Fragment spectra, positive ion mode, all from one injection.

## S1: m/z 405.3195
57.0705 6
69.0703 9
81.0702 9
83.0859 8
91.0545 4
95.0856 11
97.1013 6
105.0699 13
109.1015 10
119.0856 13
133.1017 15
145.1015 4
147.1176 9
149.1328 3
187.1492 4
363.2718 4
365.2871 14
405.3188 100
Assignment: Neutral losses: C3H6 to 363.2718. Low-mass fragments fit 149.1328 C11H17+, 147.1176 C11H15+, 145.1015 C11H13+, 133.1017 C10H13+, 119.0856 C9H11+, 109.1015 C8H13+, 105.0699 C8H9+, 97.1013 C7H13+, 95.0856 C7H11+, 91.0545 C7H7+, 83.0859 C6H11+, 81.0702 C6H9+, 69.0703 C5H9+, 57.0705 C4H9+. No formula scored well. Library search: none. RT 5.8 min.

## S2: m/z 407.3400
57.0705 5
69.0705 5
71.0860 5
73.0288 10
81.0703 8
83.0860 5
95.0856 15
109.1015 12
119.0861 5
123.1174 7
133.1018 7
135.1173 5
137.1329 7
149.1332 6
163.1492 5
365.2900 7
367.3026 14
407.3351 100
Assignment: Low-mass fragments fit 149.1332 C11H17+, 137.1329 C10H17+, 135.1173 C10H15+, 133.1018 C10H13+, 123.1174 C9H15+, 119.0861 C9H11+, 109.1015 C8H13+, 95.0856 C7H11+, 83.0860 C6H11+, 81.0703 C6H9+, 73.0288 C3H5O2+, 71.0860 C5H11+, 69.0705 C5H9+, 57.0705 C4H9+. No formula scored well. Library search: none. RT 6.0 min.

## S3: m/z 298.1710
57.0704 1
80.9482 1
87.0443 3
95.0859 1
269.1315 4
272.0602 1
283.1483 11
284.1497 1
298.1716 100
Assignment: Low-mass fragments fit 95.0859 C7H11+, 87.0443 C4H7O2+, 57.0704 C4H9+. No formula scored well. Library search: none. RT 6.0 min.

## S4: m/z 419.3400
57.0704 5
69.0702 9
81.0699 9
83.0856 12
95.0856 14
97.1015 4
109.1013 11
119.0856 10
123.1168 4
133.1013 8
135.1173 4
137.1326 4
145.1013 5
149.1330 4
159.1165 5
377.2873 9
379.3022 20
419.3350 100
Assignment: Low-mass fragments fit 159.1165 C12H15+, 149.1330 C11H17+, 145.1013 C11H13+, 137.1326 C10H17+, 135.1173 C10H15+, 133.1013 C10H13+, 123.1168 C9H15+, 119.0856 C9H11+, 109.1013 C8H13+, 97.1015 C7H13+, 95.0856 C7H11+, 83.0856 C6H11+, 81.0699 C6H9+, 69.0702 C5H9+, 57.0704 C4H9+. No formula scored well. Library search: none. RT 6.0 min.

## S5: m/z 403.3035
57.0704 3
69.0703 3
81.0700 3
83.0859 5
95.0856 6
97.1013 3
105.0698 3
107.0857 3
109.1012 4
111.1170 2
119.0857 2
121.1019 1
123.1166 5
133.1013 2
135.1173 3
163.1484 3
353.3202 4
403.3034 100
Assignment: Low-mass fragments fit 163.1484 C12H19+, 135.1173 C10H15+, 133.1013 C10H13+, 123.1166 C9H15+, 121.1019 C9H13+, 119.0857 C9H11+, 111.1170 C8H15+, 109.1012 C8H13+, 107.0857 C8H11+, 105.0698 C8H9+, 97.1013 C7H13+, 95.0856 C7H11+, 83.0859 C6H11+, 81.0700 C6H9+, 69.0703 C5H9+, 57.0704 C4H9+. Ranked ion formulas (unconfirmed): C26H43OS+ 0.21. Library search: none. RT 5.9 min.

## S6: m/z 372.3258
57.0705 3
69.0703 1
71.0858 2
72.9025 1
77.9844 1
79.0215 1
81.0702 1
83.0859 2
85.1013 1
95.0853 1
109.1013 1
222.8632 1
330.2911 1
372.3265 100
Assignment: Ion formula probably C25H42NO+. A better scan would help confirm this. RT 5.9 min.
Peak formulas, by exact mass: 57.0705 C4H9+ | 69.0703 C5H9+ | 71.0858 C5H11+ | 81.0702 C6H9+ | 83.0859 C6H11+ | 85.1013 C6H13+ | 95.0853 C7H11+ | 109.1013 C8H13+ | 330.2911 C23H38O+• | 372.3265 precursor

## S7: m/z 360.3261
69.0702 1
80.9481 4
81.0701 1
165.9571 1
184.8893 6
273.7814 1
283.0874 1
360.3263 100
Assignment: Composition C24H42NO+; not identified further. A better scan would help confirm this. RT 5.9 min.

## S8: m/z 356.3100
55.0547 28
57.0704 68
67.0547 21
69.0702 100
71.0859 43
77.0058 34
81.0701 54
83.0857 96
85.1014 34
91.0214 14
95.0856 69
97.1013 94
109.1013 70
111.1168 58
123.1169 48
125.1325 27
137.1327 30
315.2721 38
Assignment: Low-mass fragments fit 137.1327 C10H17+, 125.1325 C9H17+, 123.1169 C9H15+, 111.1168 C8H15+, 109.1013 C8H13+, 97.1013 C7H13+, 95.0856 C7H11+, 85.1014 C6H13+, 83.0857 C6H11+, 81.0701 C6H9+, 71.0859 C5H11+, 69.0702 C5H9+, 67.0547 C5H7+, 57.0704 C4H9+, 55.0547 C4H7+. No formula scored well. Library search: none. RT 5.8 min.

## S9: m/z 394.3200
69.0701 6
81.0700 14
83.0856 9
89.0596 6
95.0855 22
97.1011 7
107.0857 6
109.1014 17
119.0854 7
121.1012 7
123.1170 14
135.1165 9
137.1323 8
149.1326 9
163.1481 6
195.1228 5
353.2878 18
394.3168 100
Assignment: Low-mass fragments fit 163.1481 C12H19+, 149.1326 C11H17+, 137.1323 C10H17+, 135.1165 C10H15+, 123.1170 C9H15+, 121.1012 C9H13+, 119.0854 C9H11+, 109.1014 C8H13+, 107.0857 C8H11+, 97.1011 C7H13+, 95.0855 C7H11+, 89.0596 C4H9O2+, 83.0856 C6H11+, 81.0700 C6H9+, 69.0701 C5H9+. No formula scored well. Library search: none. RT 5.9 min.

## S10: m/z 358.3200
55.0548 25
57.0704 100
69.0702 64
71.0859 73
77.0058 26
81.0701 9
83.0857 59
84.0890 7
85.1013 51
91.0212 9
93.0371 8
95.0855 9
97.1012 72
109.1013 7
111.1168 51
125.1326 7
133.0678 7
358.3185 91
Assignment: Low-mass fragments fit 125.1326 C9H17+, 111.1168 C8H15+, 109.1013 C8H13+, 97.1012 C7H13+, 95.0855 C7H11+, 85.1013 C6H13+, 83.0857 C6H11+, 81.0701 C6H9+, 71.0859 C5H11+, 69.0702 C5H9+, 57.0704 C4H9+, 55.0548 C4H7+. No formula scored well. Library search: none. RT 6.0 min.

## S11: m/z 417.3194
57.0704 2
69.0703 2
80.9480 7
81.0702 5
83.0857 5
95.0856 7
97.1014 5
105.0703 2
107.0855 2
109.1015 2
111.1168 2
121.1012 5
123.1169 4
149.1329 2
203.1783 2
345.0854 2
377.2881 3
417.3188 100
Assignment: Low-mass fragments fit 149.1329 C11H17+, 123.1169 C9H15+, 121.1012 C9H13+, 111.1168 C8H15+, 109.1015 C8H13+, 107.0855 C8H11+, 105.0703 C8H9+, 97.1014 C7H13+, 95.0856 C7H11+, 83.0857 C6H11+, 81.0702 C6H9+, 69.0703 C5H9+, 57.0704 C4H9+. No formula scored well. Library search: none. RT 6.0 min.

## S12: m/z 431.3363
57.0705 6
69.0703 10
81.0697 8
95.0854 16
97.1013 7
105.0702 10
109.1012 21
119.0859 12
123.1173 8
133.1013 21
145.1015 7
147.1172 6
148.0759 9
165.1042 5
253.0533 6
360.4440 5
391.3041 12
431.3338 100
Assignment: Low-mass fragments fit 147.1172 C11H15+, 145.1015 C11H13+, 133.1013 C10H13+, 123.1173 C9H15+, 119.0859 C9H11+, 109.1012 C8H13+, 105.0702 C8H9+, 97.1013 C7H13+, 95.0854 C7H11+, 81.0697 C6H9+, 69.0703 C5H9+, 57.0705 C4H9+. Ranked ion formulas (unconfirmed): C24H47O6+ 0.44. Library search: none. RT 6.1 min.

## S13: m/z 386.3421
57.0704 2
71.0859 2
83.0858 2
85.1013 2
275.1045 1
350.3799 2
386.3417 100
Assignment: Ion formula probably C26H44NO+. RT 6.0 min.
Peak formulas, by exact mass: 57.0704 C4H9+ | 71.0859 C5H11+ | 83.0858 C6H11+ | 85.1013 C6H13+ | 386.3417 precursor

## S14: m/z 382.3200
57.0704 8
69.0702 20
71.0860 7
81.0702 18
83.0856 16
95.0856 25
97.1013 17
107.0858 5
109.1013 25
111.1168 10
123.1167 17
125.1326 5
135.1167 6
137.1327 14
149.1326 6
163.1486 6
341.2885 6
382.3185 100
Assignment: Low-mass fragments fit 163.1486 C12H19+, 149.1326 C11H17+, 137.1327 C10H17+, 135.1167 C10H15+, 125.1326 C9H17+, 123.1167 C9H15+, 111.1168 C8H15+, 109.1013 C8H13+, 107.0858 C8H11+, 97.1013 C7H13+, 95.0856 C7H11+, 83.0856 C6H11+, 81.0702 C6H9+, 71.0860 C5H11+, 69.0702 C5H9+, 57.0704 C4H9+. No formula scored well. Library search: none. RT 6.0 min.

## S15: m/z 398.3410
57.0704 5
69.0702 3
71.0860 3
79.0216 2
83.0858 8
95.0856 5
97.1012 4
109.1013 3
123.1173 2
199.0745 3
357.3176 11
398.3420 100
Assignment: Ion formula probably C27H44NO+. A better scan would help confirm this. RT 6.0 min.
Peak formulas, by exact mass: 57.0704 C4H9+ | 69.0702 C5H9+ | 71.0860 C5H11+ | 83.0858 C6H11+ | 95.0856 C7H11+ | 97.1012 C7H13+ | 109.1013 C8H13+ | 123.1173 C9H15+ | 398.3420 precursor

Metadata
Source given for the study: environmental samples
Acquired on: Q Exactive
Preparation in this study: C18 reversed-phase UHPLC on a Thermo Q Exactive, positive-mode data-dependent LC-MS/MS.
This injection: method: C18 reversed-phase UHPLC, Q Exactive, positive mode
Project: EMP 500 Metabolomics
